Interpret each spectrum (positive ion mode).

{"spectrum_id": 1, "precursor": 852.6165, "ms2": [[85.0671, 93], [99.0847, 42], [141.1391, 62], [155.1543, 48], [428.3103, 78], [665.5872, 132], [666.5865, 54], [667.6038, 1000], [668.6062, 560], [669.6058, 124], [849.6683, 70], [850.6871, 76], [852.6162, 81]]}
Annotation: Ion formula probably C48H87NO9P+. Estimated probability 0.52. Eluted at 580 s.
Fragment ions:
665.5872 C45H77O3+ (C3H10NO6P lost)
667.6038 C45H79O3+ (C3H8NO6P lost)
852.6162 precursor

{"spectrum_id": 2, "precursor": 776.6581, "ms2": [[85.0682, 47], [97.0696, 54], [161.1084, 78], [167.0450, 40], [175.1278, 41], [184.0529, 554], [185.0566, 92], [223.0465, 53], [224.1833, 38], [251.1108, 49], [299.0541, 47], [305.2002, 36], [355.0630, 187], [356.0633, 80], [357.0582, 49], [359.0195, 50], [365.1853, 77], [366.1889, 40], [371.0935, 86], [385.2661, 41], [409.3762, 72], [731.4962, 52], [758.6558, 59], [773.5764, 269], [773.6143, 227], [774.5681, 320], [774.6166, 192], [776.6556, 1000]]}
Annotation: Unassigned. Eluted at 585 s.

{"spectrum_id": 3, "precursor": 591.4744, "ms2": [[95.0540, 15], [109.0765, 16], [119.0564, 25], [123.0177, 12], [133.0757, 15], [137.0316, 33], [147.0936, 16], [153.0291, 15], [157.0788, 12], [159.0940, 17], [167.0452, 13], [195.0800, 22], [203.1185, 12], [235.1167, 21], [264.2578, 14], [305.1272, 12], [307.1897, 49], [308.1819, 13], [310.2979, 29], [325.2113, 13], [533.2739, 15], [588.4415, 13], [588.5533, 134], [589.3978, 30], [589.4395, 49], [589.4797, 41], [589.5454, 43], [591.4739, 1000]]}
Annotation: By mass alone: 153.0291 C6H5N2O3+, 133.0757 C8H9N2+, 109.0765 C6H9N2+. Eluted at 607 s.

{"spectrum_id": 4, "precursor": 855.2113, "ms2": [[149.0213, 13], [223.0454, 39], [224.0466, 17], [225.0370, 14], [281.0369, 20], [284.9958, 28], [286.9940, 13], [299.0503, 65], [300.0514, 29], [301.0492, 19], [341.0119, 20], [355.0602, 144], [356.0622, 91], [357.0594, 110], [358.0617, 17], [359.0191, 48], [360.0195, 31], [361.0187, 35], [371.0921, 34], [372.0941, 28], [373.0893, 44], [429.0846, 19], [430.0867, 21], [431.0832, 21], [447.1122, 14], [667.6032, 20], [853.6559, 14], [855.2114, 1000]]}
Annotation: Ion formula probably C42H40NaO18+. This scan alone may not settle the call. Estimated probability 0.83. Eluted at 612 s.
Fragment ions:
149.0213 C6H6NaO3+
223.0454 C7H11O8+
225.0370 C8H10NaO6+
341.0119 C11H10NaO11+
361.0187 C16H9O10+
371.0921 C23H15O5+
373.0893 C17H18NaO8+
429.0846 C12H22NaO15+
430.0867 C19H19NaO10+•
855.2114 precursor

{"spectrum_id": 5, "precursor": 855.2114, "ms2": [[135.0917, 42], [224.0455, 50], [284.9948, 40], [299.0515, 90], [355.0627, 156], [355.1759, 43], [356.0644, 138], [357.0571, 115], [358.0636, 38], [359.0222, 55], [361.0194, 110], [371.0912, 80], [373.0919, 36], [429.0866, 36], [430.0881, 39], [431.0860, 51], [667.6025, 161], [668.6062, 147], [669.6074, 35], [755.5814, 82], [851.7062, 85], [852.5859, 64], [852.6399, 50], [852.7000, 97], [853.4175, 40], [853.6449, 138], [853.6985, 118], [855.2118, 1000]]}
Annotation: Ion formula probably C42H40NaO18+. Eluted at 614 s.

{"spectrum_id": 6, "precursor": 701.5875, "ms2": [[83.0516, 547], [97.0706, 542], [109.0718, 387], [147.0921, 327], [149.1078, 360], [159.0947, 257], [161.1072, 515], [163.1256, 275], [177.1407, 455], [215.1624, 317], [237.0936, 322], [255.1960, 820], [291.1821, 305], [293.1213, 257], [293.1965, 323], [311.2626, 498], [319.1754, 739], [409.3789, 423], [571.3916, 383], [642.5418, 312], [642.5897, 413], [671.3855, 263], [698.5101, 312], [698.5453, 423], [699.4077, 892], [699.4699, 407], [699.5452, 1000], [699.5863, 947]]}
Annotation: By mass alone: 161.1072 C10H13N2+, 149.1078 C9H13N2+, 147.0921 C9H11N2+. Eluted at 615 s.

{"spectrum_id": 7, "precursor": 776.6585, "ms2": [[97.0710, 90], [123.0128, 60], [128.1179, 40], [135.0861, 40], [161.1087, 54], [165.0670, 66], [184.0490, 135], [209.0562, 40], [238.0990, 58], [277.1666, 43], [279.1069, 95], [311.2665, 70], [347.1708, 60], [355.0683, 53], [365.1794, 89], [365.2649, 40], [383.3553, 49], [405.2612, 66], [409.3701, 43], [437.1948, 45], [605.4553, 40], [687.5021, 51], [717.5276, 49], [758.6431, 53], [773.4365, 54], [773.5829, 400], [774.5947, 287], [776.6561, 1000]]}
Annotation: By mass alone: 128.1179 C6H14N3+. Eluted at 620 s.

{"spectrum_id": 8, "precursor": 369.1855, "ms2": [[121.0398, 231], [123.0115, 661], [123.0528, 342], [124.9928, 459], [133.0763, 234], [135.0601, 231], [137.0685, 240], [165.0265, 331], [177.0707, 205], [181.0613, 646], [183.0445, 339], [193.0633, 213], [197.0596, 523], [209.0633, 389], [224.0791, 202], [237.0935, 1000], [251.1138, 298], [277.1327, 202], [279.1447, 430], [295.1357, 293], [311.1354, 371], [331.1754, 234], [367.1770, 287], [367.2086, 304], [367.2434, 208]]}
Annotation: Tentative formulas, best first: C18H29N2O4S+ (64% of fragment height). By mass alone: 133.0763 C8H9N2+. Eluted at 621 s.

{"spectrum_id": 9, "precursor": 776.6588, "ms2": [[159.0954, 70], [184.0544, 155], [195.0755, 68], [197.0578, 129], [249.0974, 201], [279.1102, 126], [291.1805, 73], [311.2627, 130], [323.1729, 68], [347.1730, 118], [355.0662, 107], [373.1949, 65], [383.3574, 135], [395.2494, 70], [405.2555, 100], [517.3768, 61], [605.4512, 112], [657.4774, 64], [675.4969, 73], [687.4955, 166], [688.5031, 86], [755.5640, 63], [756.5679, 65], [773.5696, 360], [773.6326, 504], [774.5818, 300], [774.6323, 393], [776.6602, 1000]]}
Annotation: No confident match or formula. Eluted at 626 s.

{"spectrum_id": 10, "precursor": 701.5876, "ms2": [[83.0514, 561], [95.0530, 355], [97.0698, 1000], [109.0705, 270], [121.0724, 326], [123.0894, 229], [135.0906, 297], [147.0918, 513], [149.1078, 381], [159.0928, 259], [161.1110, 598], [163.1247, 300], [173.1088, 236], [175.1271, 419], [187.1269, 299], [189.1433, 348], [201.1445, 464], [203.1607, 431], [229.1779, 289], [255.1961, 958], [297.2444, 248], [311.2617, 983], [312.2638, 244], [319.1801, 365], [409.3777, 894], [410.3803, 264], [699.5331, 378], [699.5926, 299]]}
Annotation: By mass alone: 149.1078 C9H13N2+, 147.0918 C9H11N2+. Eluted at 634 s.

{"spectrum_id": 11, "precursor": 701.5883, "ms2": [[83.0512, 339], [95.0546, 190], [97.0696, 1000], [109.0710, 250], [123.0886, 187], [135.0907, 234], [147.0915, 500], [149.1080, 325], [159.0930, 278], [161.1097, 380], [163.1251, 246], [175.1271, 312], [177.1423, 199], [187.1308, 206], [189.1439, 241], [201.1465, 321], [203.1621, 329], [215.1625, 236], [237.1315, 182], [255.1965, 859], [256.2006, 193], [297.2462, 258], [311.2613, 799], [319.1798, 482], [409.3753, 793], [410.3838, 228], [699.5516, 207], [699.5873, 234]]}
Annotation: By mass alone: 147.0915 C9H11N2+. Eluted at 635 s.

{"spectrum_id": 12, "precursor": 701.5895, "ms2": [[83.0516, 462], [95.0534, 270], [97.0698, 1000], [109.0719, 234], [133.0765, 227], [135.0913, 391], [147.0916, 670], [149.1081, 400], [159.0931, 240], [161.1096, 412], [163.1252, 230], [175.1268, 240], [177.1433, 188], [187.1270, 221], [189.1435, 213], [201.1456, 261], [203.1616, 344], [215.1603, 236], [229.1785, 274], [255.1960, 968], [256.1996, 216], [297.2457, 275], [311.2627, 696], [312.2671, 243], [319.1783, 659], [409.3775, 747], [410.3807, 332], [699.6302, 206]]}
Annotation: By mass alone: 147.0916 C9H11N2+, 135.0913 C8H11N2+, 133.0765 C8H9N2+. Eluted at 637 s.

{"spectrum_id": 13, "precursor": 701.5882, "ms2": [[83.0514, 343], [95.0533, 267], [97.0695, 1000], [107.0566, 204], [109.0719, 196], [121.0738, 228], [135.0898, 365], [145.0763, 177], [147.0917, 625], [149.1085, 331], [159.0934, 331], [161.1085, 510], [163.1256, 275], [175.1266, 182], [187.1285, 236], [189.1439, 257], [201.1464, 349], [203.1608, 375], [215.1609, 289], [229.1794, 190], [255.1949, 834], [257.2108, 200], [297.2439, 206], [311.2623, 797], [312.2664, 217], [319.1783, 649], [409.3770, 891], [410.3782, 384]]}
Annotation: By mass alone: 147.0917 C9H11N2+, 145.0763 C9H9N2+. Eluted at 638 s.

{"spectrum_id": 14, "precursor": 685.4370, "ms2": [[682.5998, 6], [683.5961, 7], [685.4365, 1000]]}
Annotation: Ion formula C42H63NaO4P+; adduct and structure open. Another ion of the same compound would help confirm this. Eluted at 664 s.

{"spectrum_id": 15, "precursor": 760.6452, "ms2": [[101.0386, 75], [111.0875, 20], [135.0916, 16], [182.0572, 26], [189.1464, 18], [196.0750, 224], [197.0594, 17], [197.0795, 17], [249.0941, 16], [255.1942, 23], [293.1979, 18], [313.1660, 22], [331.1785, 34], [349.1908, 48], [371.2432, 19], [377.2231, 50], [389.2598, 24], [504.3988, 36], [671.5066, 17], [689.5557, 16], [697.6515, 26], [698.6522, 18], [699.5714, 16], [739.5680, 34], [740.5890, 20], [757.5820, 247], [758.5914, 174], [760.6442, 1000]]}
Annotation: By mass alone: 135.0916 C8H11N2+, 101.0386 C8H5+. Eluted at 680 s.

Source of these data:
Mass spectrometer: maXis
Study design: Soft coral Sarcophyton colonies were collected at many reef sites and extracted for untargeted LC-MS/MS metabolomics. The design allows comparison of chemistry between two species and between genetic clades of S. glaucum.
Sample metadata: run type: blank; method: C18 reverse phase, ESI positive, maXis
Study: Sarcophyton coral samples from Palau
Tags: coral
MassIVE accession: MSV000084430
